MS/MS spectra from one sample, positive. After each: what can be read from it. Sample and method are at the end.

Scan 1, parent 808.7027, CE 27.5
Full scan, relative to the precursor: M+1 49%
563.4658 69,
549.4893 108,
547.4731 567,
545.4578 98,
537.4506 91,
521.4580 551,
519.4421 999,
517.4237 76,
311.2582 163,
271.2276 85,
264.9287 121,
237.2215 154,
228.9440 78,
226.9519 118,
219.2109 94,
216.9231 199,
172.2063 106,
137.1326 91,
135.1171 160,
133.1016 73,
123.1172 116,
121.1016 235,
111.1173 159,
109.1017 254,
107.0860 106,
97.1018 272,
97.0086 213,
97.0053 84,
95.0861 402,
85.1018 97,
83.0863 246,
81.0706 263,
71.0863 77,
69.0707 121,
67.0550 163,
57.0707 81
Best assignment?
Ion formula probably C49H94NO7+. Observed at 14.0 min.
Fragment ions: 549.4893 C35H65O4+ | 547.4731 C35H63O4+ | 521.4580 C33H61O4+ | 519.4421 C33H59O4+ | 311.2582 C19H35O3+ | 271.2276 C16H31O3+ | 237.2215 C16H29O+ | 219.2109 C16H27+ | 172.2063 C11H26N+ | 137.1326 C10H17+ | 135.1171 C10H15+ | 133.1016 C10H13+ | 123.1172 C9H15+ | 121.1016 C9H13+ | 111.1173 C8H15+ | 109.1017 C8H13+ | 107.0860 C8H11+ | 97.1018 C7H13+ | 95.0861 C7H11+ | 85.1018 C6H13+ | 83.0863 C6H11+ | 81.0706 C6H9+ | 71.0863 C5H11+ | 69.0707 C5H9+ | 67.0550 C5H7+ | 57.0707 C4H9+

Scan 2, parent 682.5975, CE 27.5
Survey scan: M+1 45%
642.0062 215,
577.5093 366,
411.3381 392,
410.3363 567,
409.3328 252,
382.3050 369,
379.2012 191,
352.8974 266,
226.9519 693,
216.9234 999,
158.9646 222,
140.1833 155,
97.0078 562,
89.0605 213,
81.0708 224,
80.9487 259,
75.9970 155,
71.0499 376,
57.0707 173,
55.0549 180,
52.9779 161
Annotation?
Reads as inorganic or metal-containing ion. A better scan would help confirm this. Confidence 0.78. Observed at 14.0 min.

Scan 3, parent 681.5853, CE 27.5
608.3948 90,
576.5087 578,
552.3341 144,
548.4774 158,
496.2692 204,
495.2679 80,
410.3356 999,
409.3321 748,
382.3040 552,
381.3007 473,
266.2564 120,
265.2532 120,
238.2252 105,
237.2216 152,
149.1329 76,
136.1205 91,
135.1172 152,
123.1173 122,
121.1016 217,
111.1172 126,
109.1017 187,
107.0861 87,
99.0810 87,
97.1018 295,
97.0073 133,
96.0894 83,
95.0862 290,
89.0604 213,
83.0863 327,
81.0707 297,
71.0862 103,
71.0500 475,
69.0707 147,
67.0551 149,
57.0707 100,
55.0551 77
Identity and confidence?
Composition C41H78NO6+; not identified further. Likely class: Glycerolipids. What was isolated is the M+1 isotope of that ion. Confidence 0.93. Observed at 14.0 min.

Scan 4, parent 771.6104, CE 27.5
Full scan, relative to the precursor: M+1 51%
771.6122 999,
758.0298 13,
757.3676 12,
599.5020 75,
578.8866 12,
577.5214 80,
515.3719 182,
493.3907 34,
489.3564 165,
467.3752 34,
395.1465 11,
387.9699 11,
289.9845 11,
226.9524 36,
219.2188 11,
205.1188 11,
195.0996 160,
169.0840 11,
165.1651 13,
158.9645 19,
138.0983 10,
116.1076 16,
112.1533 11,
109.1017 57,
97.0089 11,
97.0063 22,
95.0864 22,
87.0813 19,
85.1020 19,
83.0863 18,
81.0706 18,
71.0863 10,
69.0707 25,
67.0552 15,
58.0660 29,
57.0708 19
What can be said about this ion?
Ion formula probably C46H84NaO7+. Observed at 14.0 min.
Fragment ions: 771.6122 C46H84NaO7+ (precursor) | 599.5020 C37H68NaO4+ | 515.3719 C30H52NaO5+ | 489.3564 C28H50NaO5+ | 467.3752 C28H51O5+ | 195.0996 C9H16NaO3+ | 169.0840 C7H14NaO3+ | 165.1651 C12H21+ | 109.1017 C8H13+ | 95.0864 C7H11+ | 87.0813 C5H11O+ | 85.1020 C6H13+ | 83.0863 C6H11+ | 81.0706 C6H9+ | 71.0863 C5H11+ | 69.0707 C5H9+ | 67.0552 C5H7+ | 57.0708 C4H9+

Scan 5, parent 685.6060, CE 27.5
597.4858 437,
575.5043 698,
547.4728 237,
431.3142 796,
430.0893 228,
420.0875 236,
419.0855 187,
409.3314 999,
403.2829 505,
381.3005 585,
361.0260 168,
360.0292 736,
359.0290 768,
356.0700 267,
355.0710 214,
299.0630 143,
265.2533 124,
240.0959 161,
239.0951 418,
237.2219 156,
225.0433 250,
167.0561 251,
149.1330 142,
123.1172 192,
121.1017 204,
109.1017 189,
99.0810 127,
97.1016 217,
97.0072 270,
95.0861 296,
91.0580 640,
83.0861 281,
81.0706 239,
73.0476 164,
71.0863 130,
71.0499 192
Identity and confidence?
Ion formula probably C40H81N2O6+. This ion alone may not settle the call. The spectrum may be mixed. Observed at 14.0 min.

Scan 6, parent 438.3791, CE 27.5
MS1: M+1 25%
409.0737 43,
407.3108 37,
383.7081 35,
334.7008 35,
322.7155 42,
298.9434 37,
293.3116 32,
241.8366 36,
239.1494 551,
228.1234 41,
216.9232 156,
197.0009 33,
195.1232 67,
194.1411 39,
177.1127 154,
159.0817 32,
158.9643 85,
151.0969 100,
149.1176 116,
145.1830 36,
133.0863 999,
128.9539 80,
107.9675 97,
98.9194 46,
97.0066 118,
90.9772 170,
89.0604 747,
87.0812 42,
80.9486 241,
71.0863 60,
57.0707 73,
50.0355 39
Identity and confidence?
Ion C23H52NO6+, likely [M+NH4]+ of C23H48O6; structure open. Likely class: Organooxygen compounds. Confidence 0.89. Observed at 14.0 min.
Fragment ions: 239.1494 C10H23O6+ | 195.1232 C8H19O5+ | 151.0969 C6H15O4+ | 149.1176 C7H17O3+ | 87.0812 C5H11O+ | 71.0863 C5H11+ | 57.0707 C4H9+
Chance of each structure for C23H48O6 [M+NH4]+: 2-[2-[2-[2-(2-tridecoxyethoxy)ethoxy]ethoxy]ethoxy]ethanol, CCCCCCCCCCCCCOCCOCCOCCOCCOCCO 0.30 | CCCCCCCCCCCC(C)OCCOCCOCCOCCOCCO (in silico) 0.07 | something else 0.63

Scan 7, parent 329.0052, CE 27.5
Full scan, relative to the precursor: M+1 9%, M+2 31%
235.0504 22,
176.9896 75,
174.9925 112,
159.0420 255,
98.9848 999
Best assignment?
Ion formula probably C9H19Cl3O4P+. What was isolated is the M+2 isotope of that ion. Observed at 14.0 min.

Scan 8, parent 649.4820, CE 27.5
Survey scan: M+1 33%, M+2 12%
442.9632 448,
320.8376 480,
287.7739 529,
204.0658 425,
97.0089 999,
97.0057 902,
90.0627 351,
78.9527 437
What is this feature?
Composition C37H70KO6+; not identified further. This ion alone may not settle the call. Much of the strong signal is not assigned to this ion. Observed at 14.0 min.

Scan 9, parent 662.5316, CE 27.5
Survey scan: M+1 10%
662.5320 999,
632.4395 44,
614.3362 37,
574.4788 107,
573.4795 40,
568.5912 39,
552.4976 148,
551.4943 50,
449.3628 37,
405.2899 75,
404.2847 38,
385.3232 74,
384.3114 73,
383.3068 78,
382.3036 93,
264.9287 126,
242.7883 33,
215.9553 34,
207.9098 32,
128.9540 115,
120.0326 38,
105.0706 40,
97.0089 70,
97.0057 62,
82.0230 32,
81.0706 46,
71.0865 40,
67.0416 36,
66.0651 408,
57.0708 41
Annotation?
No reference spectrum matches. No formula scored well. Fragments with one fitting formula: 105.0706 C8H9+, 81.0706 C6H9+, 71.0865 C5H11+, 57.0708 C4H9+. Observed at 14.0 min.

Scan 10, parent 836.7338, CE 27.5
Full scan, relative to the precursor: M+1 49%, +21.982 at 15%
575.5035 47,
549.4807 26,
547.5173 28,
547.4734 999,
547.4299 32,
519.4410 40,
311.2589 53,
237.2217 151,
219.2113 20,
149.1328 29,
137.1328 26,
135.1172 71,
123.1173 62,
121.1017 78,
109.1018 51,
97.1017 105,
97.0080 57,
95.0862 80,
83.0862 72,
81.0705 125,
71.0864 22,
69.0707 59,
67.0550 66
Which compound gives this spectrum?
Ion C51H98NO7+, likely [M+NH4]+ of C51H94O7; structure open. Confidence 0.79. Observed at 14.0 min.
Fragment ions: 575.5035 C37H67O4+ | 547.4734 C35H63O4+ | 311.2589 C19H35O3+ | 237.2217 C16H29O+ | 135.1172 C10H15+ | 123.1173 C9H15+ | 121.1017 C9H13+ | 109.1018 C8H13+ | 97.1017 C7H13+ | 95.0862 C7H11+ | 83.0862 C6H11+ | 81.0705 C6H9+ | 69.0707 C5H9+ | 67.0550 C5H7+

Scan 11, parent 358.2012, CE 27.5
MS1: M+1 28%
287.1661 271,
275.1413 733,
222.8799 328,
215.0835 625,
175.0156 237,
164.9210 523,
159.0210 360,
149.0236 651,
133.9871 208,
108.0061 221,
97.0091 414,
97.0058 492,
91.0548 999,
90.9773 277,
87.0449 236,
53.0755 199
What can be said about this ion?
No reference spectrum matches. No formula scored well. Fragments with one fitting formula: 91.0548 C7H7+, 87.0449 C4H7O2+. Possible markers: 91.0548 (benzyl or tropylium). Observed at 14.1 min.

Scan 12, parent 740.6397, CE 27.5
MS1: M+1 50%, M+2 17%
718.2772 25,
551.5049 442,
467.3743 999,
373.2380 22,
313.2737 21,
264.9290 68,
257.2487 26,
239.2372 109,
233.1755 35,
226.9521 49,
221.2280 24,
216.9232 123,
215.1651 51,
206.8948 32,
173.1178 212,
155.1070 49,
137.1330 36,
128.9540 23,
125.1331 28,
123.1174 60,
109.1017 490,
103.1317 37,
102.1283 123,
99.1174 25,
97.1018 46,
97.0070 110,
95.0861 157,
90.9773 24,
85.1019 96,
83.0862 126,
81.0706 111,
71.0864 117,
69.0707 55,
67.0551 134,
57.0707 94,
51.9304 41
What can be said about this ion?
Ion formula probably C44H86NO7+. Observed at 14.1 min.
Fragment ions: 551.5049 C35H67O4+ | 467.3743 C28H51O5+ | 239.2372 C16H31O+ | 215.1651 C12H23O3+ | 173.1178 C9H17O3+ | 155.1070 C9H15O2+ | 123.1174 C9H15+ | 109.1017 C8H13+ | 97.1018 C7H13+ | 95.0861 C7H11+ | 85.1019 C6H13+ | 83.0862 C6H11+ | 81.0706 C6H9+ | 71.0864 C5H11+ | 69.0707 C5H9+ | 67.0551 C5H7+ | 57.0707 C4H9+

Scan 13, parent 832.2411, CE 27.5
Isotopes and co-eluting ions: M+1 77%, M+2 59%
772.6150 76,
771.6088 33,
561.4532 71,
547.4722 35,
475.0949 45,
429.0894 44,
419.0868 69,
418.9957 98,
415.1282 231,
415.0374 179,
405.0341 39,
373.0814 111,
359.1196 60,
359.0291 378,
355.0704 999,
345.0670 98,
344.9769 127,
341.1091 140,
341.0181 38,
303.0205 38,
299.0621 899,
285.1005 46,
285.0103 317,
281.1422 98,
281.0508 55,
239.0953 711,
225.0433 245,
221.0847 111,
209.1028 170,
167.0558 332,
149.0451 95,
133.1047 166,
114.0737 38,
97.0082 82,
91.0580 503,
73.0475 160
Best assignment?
Reads as siloxane background ion. Confidence 0.95. Observed at 14.1 min.

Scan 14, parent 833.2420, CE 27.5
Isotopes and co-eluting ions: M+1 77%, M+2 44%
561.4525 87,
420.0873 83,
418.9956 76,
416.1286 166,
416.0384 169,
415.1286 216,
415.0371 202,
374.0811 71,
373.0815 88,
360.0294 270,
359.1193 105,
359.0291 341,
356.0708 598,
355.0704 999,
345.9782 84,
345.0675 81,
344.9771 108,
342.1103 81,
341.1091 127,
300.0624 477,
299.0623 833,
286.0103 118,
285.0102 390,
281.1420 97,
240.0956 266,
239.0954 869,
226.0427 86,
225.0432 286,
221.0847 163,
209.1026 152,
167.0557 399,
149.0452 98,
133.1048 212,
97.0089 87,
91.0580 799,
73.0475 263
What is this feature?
Reads as siloxane background ion. Confidence 0.95. Observed at 14.1 min.

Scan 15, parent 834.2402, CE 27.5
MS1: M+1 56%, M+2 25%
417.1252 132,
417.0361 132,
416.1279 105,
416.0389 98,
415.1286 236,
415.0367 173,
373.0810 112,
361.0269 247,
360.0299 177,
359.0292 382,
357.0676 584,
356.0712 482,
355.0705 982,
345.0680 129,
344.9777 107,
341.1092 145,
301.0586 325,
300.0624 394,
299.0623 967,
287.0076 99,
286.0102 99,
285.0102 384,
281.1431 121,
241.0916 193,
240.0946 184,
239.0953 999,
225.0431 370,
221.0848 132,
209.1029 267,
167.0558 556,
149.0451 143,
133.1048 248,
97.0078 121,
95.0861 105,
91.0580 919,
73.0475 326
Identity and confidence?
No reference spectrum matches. No formula scored well. Fragments with one fitting formula: 95.0861 C7H11+. Observed at 14.1 min.

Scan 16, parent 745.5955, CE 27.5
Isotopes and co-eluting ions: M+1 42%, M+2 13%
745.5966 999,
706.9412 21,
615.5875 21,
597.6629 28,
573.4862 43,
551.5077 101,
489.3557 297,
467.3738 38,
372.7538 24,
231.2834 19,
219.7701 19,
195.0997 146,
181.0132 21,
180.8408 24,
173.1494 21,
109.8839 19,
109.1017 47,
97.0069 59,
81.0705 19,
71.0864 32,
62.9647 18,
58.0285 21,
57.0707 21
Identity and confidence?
Ion C44H82NaO7+, likely [M+Na]+ of C44H82O7; structure open. Confidence 0.71. Observed at 14.1 min.
Fragment ions: 745.5966 C44H82NaO7+ (precursor) | 573.4862 C35H66NaO4+ | 551.5077 C35H67O4+ | 489.3557 C28H50NaO5+ | 195.0997 C9H16NaO3+ | 181.0132 C8H5O5+ | 109.1017 C8H13+ | 81.0705 C6H9+ | 71.0864 C5H11+ | 57.0707 C4H9+
Chance of each structure for C44H82O7 [M+Na]+: CCCCCCCCCCCCCCCC(=O)OCC(COC(=O)CCCCCCCCCCCCCCC)OC(=O)CC(C)C(C)C(C)C=O 0.17 | something else 0.83

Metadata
Sample origin: Homo sapiens
Instrument: Thermo Q Exactive Orbitrap
Material: Adipocyte spheroids
Time: day 12
Extract: hexane phase
Treatment: adipogenic differentiation cocktail
Method: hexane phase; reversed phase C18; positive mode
Strain: TERT-hWA
Project: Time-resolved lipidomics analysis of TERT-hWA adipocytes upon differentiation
